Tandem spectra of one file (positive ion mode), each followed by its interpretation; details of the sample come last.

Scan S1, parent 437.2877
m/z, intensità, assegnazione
151.0739, 15, 
159.1171, 17, C12H15+
173.1300, 15, 
213.1642, 9, 
214.1700, 12, 
217.1177, 17, 
241.1929, 9, 
256.2114, 11, 
265.1415, 393, C13H22NaO4+ (C10H20O2 lost)
266.1427, 65, 
309.2041, 199, C16H30NaO4+ (C7H12O2 lost)
310.2065, 37, 
338.2504, 12, 
356.2671, 32, 
357.2692, 10, 
363.2855, 9, 
398.3157, 19, 
437.2879, 999, C23H42NaO6+ (precursor)
Assignment: Tentative composition C23H42NaO6+. (p = 0.79). tR 312 s.

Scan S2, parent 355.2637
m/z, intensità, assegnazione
145.1007, 284, C11H13+
149.1325, 999, C11H17+
153.1277, 461, C10H17O+
159.1193, 136, 
161.1291, 116, 
163.1481, 499, C12H19+ (C12H16O2 lost)
167.1436, 296, C11H19O+ (C13H16O lost)
177.1640, 420, C13H21+ (C11H14O2 lost)
181.1584, 165, C12H21O+ (C12H14O lost)
185.1296, 141, 
191.1770, 390, 
195.1760, 114, 
205.1933, 122, 
211.1477, 161, C16H19+ (C8H16O2 lost)
213.1629, 211, C16H21+ (C8H14O2 lost)
247.2419, 859, C18H31+ (C6H4O2 lost)
265.2523, 612, 
355.2642, 492, C24H35O2+ (precursor)
Assignment: Tentative composition C24H35O2+. (p = 0.60). tR 323 s.

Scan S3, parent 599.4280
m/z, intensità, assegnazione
427.2816, 999, C25H40NaO4+ (C10H20O2 lost)
428.2859, 272, 
429.2864, 45, 
445.2934, 70, 
446.2940, 24, 
599.4285, 847, C35H60NaO6+ (precursor)
Assignment: Tentative composition C35H60NaO6+. Class: Steroids and steroid derivatives. (p = 0.83). tR 328 s.

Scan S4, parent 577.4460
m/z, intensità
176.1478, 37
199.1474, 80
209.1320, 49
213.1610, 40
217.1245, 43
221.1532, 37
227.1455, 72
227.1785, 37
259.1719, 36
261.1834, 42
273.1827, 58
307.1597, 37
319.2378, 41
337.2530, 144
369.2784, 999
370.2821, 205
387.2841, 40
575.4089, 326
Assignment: Tentative composition C35H61O6+. Some main peaks are unassigned, so the spectrum may be mixed. tR 329 s.

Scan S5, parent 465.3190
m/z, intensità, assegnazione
149.1330, 66, C11H17+
167.1427, 67, C11H19O+
179.0996, 39, 
193.0811, 30, 
223.0972, 32, C12H15O4+
235.0961, 30, 
251.1250, 111, C12H20NaO4+
252.1239, 37, 
291.1174, 27, 
293.1735, 419, 
294.1729, 45, 
309.2045, 274, C16H30NaO4+ (C9H16O2 lost)
310.2077, 126, 
423.2720, 332, C22H40NaO6+ (C3H6 lost)
424.2786, 78, 
463.2181, 30, 
463.3358, 40, 
465.3183, 999, C25H46NaO6+ (precursor)
Assignment: Tentative composition C25H46NaO6+. This scan alone may not settle the call. (p = 0.84). tR 339 s.

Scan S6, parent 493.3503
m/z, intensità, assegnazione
163.0737, 26, C8H12NaO2+
193.0862, 33, C11H13O3+
197.0799, 28, C10H13O4+
221.1131, 26, 
237.1197, 26, 
307.1899, 35, 
309.2037, 154, C16H30NaO4+ (C11H20O2 lost)
310.2072, 31, 
321.2043, 139, C17H30NaO4+ (C10H20O2 lost)
322.2062, 38, 
351.2538, 244, C21H35O4+ (C6H15NaO2 lost)
491.2882, 37, 
491.3688, 32, 
493.3515, 999, C27H50NaO6+ (precursor)
Assignment: Tentative composition C27H50NaO6+. (p = 0.55). tR 344 s.

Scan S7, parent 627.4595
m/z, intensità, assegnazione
455.3131, 999, C27H44NaO4+ (C10H20O2 lost)
456.3163, 289, 
457.3196, 48, 
473.3232, 70, C27H46NaO5+ (C10H18O lost)
474.3270, 23, 
627.4595, 888, C37H64NaO6+ (precursor)
Assignment: C37H64NaO6+; most likely C37H64O6 as [M+Na]+. No structure assigned. Another ion of the same compound would help confirm this. (p = 0.70). tR 354 s.

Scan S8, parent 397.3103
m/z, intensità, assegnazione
145.1019, 120, C11H13+
147.1148, 128, 
155.1431, 883, C10H19O+
156.1449, 93, 
159.1165, 227, C12H15+
185.1314, 115, C14H17+
191.1811, 95, 
199.1482, 122, C15H19+ (C12H22O2 lost)
211.1482, 92, C16H19+ (C11H22O2 lost)
213.1629, 178, C16H21+ (C11H20O2 lost)
226.2167, 166, 
227.1422, 87, C16H19O+ (C11H22O lost)
244.2270, 999, 
245.1536, 140, C16H21O2+ (C11H20 lost)
245.2311, 166, 
355.2634, 335, C24H35O2+ (C3H6 lost)
356.2684, 87, 
397.3117, 175, C27H41O2+ (precursor)
Assignment: Tentative composition C27H41O2+. (p = 0.55). tR 355 s.

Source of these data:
Acquired on: maXis
This injection: method: LC-MS/MS, maXis Q-ToF, positive mode; material: synthetic acyl ester mixture with fatty acid C10:0; run type: standard
Study: Synthetic mixtures of acyl esters
